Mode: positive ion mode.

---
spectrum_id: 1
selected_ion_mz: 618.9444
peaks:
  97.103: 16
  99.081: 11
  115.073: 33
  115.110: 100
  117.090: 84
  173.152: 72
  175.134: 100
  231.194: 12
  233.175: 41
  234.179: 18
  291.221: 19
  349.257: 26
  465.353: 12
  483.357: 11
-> Small ions: 97.103 C7H13+. No formula scored well. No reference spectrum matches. Retention 9.1 min.

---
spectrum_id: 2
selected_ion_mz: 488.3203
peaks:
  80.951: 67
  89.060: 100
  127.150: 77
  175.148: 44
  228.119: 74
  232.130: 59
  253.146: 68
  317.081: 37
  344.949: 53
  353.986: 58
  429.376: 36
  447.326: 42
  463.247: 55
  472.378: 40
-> Small ions: 127.150 C9H19+, 89.060 C4H9O2+. Commonly read as 89.060 (polyethylene glycol unit), though other structures fit. No formula scored well. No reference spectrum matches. Retention 8.4 min.

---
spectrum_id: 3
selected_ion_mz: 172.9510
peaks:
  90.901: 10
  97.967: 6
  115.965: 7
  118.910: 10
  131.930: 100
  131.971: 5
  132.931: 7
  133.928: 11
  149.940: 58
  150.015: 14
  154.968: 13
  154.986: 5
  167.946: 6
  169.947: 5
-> Likely inorganic or metal-containing ion. Retention 10.0 min.

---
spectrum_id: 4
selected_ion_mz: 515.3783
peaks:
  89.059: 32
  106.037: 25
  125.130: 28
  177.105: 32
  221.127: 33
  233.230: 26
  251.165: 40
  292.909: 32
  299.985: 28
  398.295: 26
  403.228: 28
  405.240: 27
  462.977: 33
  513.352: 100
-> Small ions: 89.059 C4H9O2+. Commonly read as 89.059 (polyethylene glycol unit), though other structures fit. No formula scored well. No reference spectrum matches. Retention 7.7 min.

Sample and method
Source: Homo sapiens
Mass spectrometer: maXis
Preparation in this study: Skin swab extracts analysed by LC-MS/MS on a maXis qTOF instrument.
Sample: material: skin swab extract
Dataset: skin swabs
Tags: skin swabs, lesions
